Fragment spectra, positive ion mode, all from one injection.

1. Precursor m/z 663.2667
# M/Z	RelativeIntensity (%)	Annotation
84.0802	87	C5H10N+
127.0859	27	C6H11N2O+
128.0700	49	C6H10NO2+
263.1021	28	C13H15N2O4+
310.1071	32	C18H16NO4+
314.0656	61	C16H12NO6+
335.1019	82	C19H15N2O4+
337.1176	38	C19H17N2O4+
599.2134	30	C32H31N4O8+ (C2H8O2 lost)
631.2385	100	C33H35N4O9+ (CH4O lost)
Interpretation: Ion formula probably C34H39N4O10+. RT 349 s.

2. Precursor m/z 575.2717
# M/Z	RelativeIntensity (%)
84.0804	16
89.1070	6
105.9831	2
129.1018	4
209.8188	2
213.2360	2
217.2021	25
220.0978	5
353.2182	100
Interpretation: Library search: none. Formula: undetermined. Small ions: 89.1070 C4H13N2+, 84.0804 C5H10N+. Commonly read as 84.0804 (lysine or pipecolate immonium), though other structures fit. RT 351 s.

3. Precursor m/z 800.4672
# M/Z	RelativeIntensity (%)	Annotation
110.0708	31	C5H8N3+
183.1489	19	C10H19N2O+
211.1439	12	C11H19N2O2+
326.2065	7	C16H28N3O4+
334.1872	24
362.1821	100
447.2722	23	C22H35N6O4+
475.2661	60
685.4024	17	C34H53N8O7+
800.4609	20	C39H62N9O9+ precursor
Interpretation: Ion C39H62N9O9+, likely [M+H]+ of C39H61N9O9; structure open. RT 352 s.

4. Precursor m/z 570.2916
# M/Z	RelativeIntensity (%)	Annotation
98.0597	77	C5H8NO+
99.0437	23	C5H7O2+
110.0960	22	C7H12N+
154.0859	30	C8H12NO2+
208.1329	33	C12H18NO2+
268.1543	34	C14H22NO4+
394.2379	29	C25H32NO3+
412.2488	100	C25H34NO4+
430.2592	40	C25H36NO5+
510.2252	64
Interpretation: Ion C28H44NO11+, likely [M+H]+ of C28H43NO11; structure open. RT 354 s.

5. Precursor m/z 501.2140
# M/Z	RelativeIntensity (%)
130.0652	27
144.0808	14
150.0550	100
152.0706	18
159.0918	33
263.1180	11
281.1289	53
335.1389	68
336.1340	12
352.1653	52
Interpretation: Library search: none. Ranked ion formulas (unconfirmed): C28H29N4O5+, score 0.25. Small ions: 159.0918 C10H11N2+, 152.0706 C8H10NO2+, 144.0808 C10H10N+, 130.0652 C9H8N+. Commonly read as 159.0918 (tryptophan immonium), 130.0652 (indole methylene), though other structures fit. RT 354 s.

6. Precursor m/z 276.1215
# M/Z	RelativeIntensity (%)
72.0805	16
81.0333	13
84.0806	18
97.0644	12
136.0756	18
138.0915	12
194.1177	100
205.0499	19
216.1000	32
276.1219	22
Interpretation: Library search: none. Formula: undetermined. Mass differences fit C2H4O2 to 216.1000. Small ions: 138.0915 C8H12NO+, 136.0756 C8H10NO+, 84.0806 C5H10N+, 81.0333 C5H5O+, 72.0805 C4H10N+. Commonly read as 136.0756 (tyrosine immonium), 84.0806 (lysine or pipecolate immonium), though other structures fit. RT 354 s.

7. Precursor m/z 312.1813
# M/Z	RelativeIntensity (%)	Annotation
81.0695	11	C6H9+
93.0696	13	C7H9+
95.0852	24	C7H11+
97.0644	12	C6H9O+
98.0597	100	C5H8NO+
99.0437	33	C5H7O2+
109.1008	23	C8H13+
110.0961	13	C7H12N+
208.1332	22	C12H18NO2+
252.1595	80	C14H22NO3+ (C2H4O2 lost)
Interpretation: Ion C16H26NO5+, likely [M+H]+ of C16H25NO5; structure open. RT 354 s.
Structure candidates for C16H25NO5 [M+H]+, most likely first: CC(=O)OC(C)C=CC(=O)NC1CC(C)C(CC=O)OC1C (in silico) (0.14); other (0.86)

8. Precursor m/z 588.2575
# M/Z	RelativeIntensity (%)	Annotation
98.0597	41	C5H8NO+
109.0281	18	C6H5O2+
154.0859	23	C8H12NO2+
208.1331	25	C12H18NO2+
268.1544	16	C14H22NO4+
332.2219	42	C20H30NO3+
394.2383	21	C25H32NO3+
412.2488	100	C25H34NO4+
430.2594	27	C25H36NO5+
528.2354	40	C25H39NO9P+ (C2H4O2 lost)
Interpretation: Ion C27H43NO11P+, likely [M+H]+ of C27H42NO11P; structure open. RT 355 s.

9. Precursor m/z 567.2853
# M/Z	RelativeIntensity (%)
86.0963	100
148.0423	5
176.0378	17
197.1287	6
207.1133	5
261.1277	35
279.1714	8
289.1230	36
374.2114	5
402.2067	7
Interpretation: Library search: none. Ranked ion formulas (unconfirmed): C27H43N4O7S+, score 0.09. Small ions: 86.0963 C5H12N+. Commonly read as 86.0963 (leucine or isoleucine immonium), though other structures fit. RT 355 s.

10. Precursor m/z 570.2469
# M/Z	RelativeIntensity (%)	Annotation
98.0600	58	C5H8NO+
99.0440	13	C5H7O2+
128.1069	17	C7H14NO+
154.0863	23	C8H12NO2+
208.1337	17	C12H18NO2+
209.1373	14
395.2437	29	C22H35O6+
413.2536	100	C22H37O7+
431.2648	34
511.2302	66
Interpretation: Ion formula probably C27H41NO10P+. This ion alone may not settle the call. RT 355 s.

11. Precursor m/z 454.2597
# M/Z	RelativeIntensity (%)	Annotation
98.0600	76	C5H8NO+
99.0440	70	C5H7O2+
110.0964	61	C7H12N+
126.0914	38	C7H12NO+
128.1070	100	C7H14NO+
154.0863	38	C8H12NO2+
173.0964	50	C12H13O+
208.1338	72	C12H18NO2+
268.1556	45
394.2332	44
Interpretation: [M+H-2H2O]+ of C27H39NO7; a weak lead is C=C1CC2(CO2)C(O)C(C=CC(C)=CCC2OC(C)C(NC(=O)C=CC(C)OC(C)=O)CC2C)O1 or something close to it. RT 355 s.
Structure candidates for C27H39NO7 [M+H-2H2O]+, most likely first: C=C1CC2(CO2)C(O)C(C=CC(C)=CCC2OC(C)C(NC(=O)C=CC(C)OC(C)=O)CC2C)O1 (0.32); other (0.68)

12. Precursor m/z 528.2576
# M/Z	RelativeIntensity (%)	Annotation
98.0598	12	C5H8NO+
125.0711	36
154.0863	17	C8H12NO2+
208.1339	20	C12H18NO2+
256.1458	43	C17H20O2+•
284.1410	75
428.2468	24
450.2268	26
468.2385	93	C27H34NO6+ (H5NaO2 lost)
528.2590	100	C27H39NNaO8+ precursor
Interpretation: Ion C27H39NNaO8+, likely [M+Na]+ of C27H39NO8; structure open. A better scan would help confirm this. RT 356 s.
Structure candidates for C27H39NO8 [M+Na]+, most likely first: CC(=O)OC(C)C=CC(=O)NC1CC(C)C(CC=C(C)C=CC2OC(C)(O)CC3(CO3)C2=O)OC1C (in silico) (0.11); CC(=O)OC(C)C=CC(=O)NC1CC(C)C(CC=C(C)C=CC2OC(CC=O)CC3(CO3)O2)OC1C (0.04); other (0.85)

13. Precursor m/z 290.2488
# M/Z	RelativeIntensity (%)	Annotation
58.0650	38	C3H8N+
62.0106	1
91.0541	100	C7H7+
169.0763	2
190.0262	1
198.1857	31	C12H24NO+ (C7H8 lost)
205.0501	2
290.2492	22	C19H32NO+ precursor
Interpretation: Ion C19H32NO+, likely [M]+ of C19H32NO; structure open. Likely class: Benzene and substituted derivatives. RT 357 s.
Structure candidates for C19H32NO [M]+, most likely first: CC(=O)CCCCCCCC[N+](C)(C)Cc1ccccc1 (in silico) (0.23); other (0.77)

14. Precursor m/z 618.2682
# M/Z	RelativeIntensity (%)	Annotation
98.0598	42	C5H8NO+
128.1068	13	C7H14NO+
154.0861	38	C8H12NO2+
208.1333	26	C12H18NO2+
268.1547	36	C14H22NO4+
316.2274	100	C20H30NO2+
376.2487	18	C22H34NO4+
442.2592	51	C26H36NO5+
460.2694	87	C26H38NO6+
558.2463	62	C28H41KNO8+ (C2H4O2 lost)
Interpretation: Ion C30H45KNO10+, likely [M+K]+ of C30H45NO10; structure open. RT 358 s.
Structure candidates for C30H45NO10 [M+K]+, most likely first: CC(=O)OCC1(O)CC(C=CC(C)=CCC2OC(C)C(NC(=O)C=CC(C)OC(C)=O)CC2C)OC(CC(=O)O)C1 (0.28); other (0.72)

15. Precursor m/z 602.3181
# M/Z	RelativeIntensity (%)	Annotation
84.0809	24	C5H10N+
98.0601	21	C5H8NO+
289.1273	14	C13H21O7+
317.1510	17
318.1531	25
352.2115	25	C19H30NO5+
434.2482	19
472.2302	18	C23H36O10+•
542.2725	100	C27H42O11+•
570.2642	47
Interpretation: Composition C29H48NO12+; not identified further. A better scan would help confirm this. RT 358 s.

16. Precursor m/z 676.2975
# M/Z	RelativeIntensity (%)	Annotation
84.0805	100	C5H10N+
89.1070	25	C4H13N2+
220.0971	14	C12H14NO3+
290.1028	68
353.2190	15
389.1798	19
471.1407	16
540.2814	14
559.2420	14
676.2968	31	C33H43N5NaO9+ precursor
Interpretation: Ion C33H43N5NaO9+, likely [M+Na]+ of C33H43N5O9; structure open. This ion alone may not settle the call. RT 360 s.

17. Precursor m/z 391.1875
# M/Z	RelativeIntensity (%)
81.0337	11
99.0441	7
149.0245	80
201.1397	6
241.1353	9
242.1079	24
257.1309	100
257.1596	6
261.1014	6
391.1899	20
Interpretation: Composition C20H27N2O6+; not identified further. A better scan would help confirm this. RT 360 s.

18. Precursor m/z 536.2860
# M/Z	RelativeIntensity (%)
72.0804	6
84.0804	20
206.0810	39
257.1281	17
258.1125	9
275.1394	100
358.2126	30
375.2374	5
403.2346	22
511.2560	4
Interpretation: Composition C28H42NO9+; not identified further. A better scan would help confirm this. RT 361 s.

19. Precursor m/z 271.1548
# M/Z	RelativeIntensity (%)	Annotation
77.0386	6	C6H5+ phenyl
89.0597	21	C4H9O2+ (piece *CCOCCO)
91.0544	12	C7H7+
93.0698	42	C7H9+
95.0488	12	C6H7O+ (piece *Oc1ccccc1)
103.0542	5	C8H7+
121.0648	100	C8H9O+ (piece *CCOc1ccccc1)
165.0916	5	C10H13O2+ (piece *CCOCCOc1ccccc1)
165.1559	4
179.1077	6
Interpretation: [M+H]+ of C14H22O5, probably 2-[2-[2-(2-phenoxyethoxy)ethoxy]ethoxy]ethanol, OCCOCCOCCOCCOc1ccccc1. Likely class: Phenol ethers. RT 362 s.
Structure candidates for C14H22O5 [M+H]+, most likely first: 2-[2-[2-(2-phenoxyethoxy)ethoxy]ethoxy]ethanol, OCCOCCOCCOCCOc1ccccc1 (0.75); other (0.25)

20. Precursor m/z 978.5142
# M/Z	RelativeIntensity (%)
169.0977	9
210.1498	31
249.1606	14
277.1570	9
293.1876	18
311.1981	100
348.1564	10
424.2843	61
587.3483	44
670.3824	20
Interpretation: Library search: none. Formula: undetermined. Small ions: 169.0977 C8H13N2O2+. RT 363 s.

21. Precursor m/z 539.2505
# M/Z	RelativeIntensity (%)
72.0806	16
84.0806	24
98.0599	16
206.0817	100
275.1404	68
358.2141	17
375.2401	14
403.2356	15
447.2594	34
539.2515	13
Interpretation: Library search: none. Formula: undetermined. Small ions: 98.0599 C5H8NO+, 84.0806 C5H10N+, 72.0806 C4H10N+. Commonly read as 84.0806 (lysine or pipecolate immonium), though other structures fit. RT 366 s.

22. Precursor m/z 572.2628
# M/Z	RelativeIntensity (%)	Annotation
98.0600	43	C5H8NO+
99.0439	21	C5H7O2+
110.0964	19	C7H12N+
128.1070	17	C7H14NO+
129.0104	16	C6H6ClO+
154.0864	27	C8H12NO2+
208.1337	32	C12H18NO2+
250.1445	41	C14H20NO3+
268.1551	25	C14H22NO4+
512.2434	100
Interpretation: Composition C28H43ClNO9+; not identified further. RT 366 s.

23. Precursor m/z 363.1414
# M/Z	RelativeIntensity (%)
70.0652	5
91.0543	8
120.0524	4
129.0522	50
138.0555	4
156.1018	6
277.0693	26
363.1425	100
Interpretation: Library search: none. Formula: undetermined. Small ions: 156.1018 C8H14NO2+, 138.0555 C7H8NO2+, 91.0543 C7H7+, 70.0652 C4H8N+. Commonly read as 91.0543 (benzyl or tropylium), though other structures fit. RT 366 s.

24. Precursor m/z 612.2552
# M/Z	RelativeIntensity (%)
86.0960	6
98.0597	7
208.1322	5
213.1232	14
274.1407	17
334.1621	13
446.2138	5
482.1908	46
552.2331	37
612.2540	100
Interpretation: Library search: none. Formula: undetermined. Mass differences fit C2H4O2 to 552.2331. Small ions: 98.0597 C5H8NO+, 86.0960 C5H12N+. RT 367 s.

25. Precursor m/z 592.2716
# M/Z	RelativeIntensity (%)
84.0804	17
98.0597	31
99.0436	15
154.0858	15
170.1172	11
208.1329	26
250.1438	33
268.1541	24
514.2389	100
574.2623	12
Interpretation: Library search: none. Ranked ion formulas (unconfirmed): C25H42N3O13+, score 0.12. Small ions: 170.1172 C9H16NO2+, 98.0597 C5H8NO+, 84.0804 C5H10N+. Commonly read as 84.0804 (lysine or pipecolate immonium), though other structures fit. RT 367 s.

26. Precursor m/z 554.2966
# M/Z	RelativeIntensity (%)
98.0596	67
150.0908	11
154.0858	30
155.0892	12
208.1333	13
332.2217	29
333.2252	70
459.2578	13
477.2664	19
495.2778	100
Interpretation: Ion C28H44NO10+, likely [M+H]+ of C28H43NO10; structure open. RT 367 s.

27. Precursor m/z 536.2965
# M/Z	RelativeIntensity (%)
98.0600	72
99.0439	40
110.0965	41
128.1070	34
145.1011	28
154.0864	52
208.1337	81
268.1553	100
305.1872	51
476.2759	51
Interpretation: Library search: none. Formula: undetermined. Mass differences fit C2H4O2 to 476.2759. Small ions: 154.0864 C8H12NO2+, 145.1011 C11H13+, 128.1070 C7H14NO+, 110.0965 C7H12N+, 99.0439 C5H7O2+, 98.0600 C5H8NO+. RT 370 s.

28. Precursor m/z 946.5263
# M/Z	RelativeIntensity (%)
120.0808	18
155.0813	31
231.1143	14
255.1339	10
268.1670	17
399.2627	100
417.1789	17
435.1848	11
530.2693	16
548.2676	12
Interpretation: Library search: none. Formula: undetermined. Small ions: 155.0813 C7H11N2O2+, 120.0808 C8H10N+. Commonly read as 120.0808 (phenylalanine immonium), though other structures fit. RT 372 s.

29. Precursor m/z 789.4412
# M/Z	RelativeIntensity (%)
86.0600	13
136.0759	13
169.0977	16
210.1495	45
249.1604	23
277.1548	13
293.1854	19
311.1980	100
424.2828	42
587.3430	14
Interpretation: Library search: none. Formula: undetermined. Small ions: 169.0977 C8H13N2O2+, 136.0759 C8H10NO+, 86.0600 C4H8NO+. RT 372 s.

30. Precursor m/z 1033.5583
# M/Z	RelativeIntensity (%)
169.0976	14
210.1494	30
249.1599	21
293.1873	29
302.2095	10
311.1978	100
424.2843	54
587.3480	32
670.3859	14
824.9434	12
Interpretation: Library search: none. Formula: undetermined. Small ions: 169.0976 C8H13N2O2+. RT 372 s.

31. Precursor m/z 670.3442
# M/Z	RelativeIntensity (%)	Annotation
98.0599	81	C5H8NO+
154.0863	58	C8H12NO2+
208.1336	30	C12H18NO2+
268.1553	45	C14H22NO4+
316.2285	55
442.2609	41
460.2714	80
502.2801	21	C28H40NO7+
592.3145	100
610.3251	73
Interpretation: Ion C33H52NO13+, likely [M+H]+ of C33H51NO13; structure open. RT 373 s.

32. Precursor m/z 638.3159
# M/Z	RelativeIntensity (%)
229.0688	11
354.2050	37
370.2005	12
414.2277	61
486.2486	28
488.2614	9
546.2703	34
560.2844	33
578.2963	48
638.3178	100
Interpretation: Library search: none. Formula: undetermined. RT 373 s.

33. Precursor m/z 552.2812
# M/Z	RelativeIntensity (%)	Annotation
98.0601	52	C5H8NO+
99.0442	56	C5H7O2+
110.0966	46	C7H12N+
111.0444	17	C6H7O2+
154.0867	38	C8H12NO2+
238.1449	37
294.1715	16
304.1932	24
492.2619	31
552.2834	100	C28H42NO10+ precursor
Interpretation: Ion C28H42NO10+, likely [M+H]+ of C28H41NO10; structure open. RT 373 s.

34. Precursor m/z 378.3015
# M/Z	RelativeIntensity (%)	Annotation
81.0704	12	C6H9+
91.0548	100	C7H7+
98.0607	54	C5H8NO+
145.1021	19	C11H13+
152.1082	31
153.1160	11
209.1798	21
286.2407	26
318.2100	39
378.3048	45	C23H40NO3+ precursor
Interpretation: Ion formula probably C23H40NO3+. RT 375 s.

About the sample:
Sample origin: Burkholderia
Instrument: Orbitrap ID-X
Sample: extract: butanol; method: Orbitrap ID-X LC-MS/MS; medium: M9
Title: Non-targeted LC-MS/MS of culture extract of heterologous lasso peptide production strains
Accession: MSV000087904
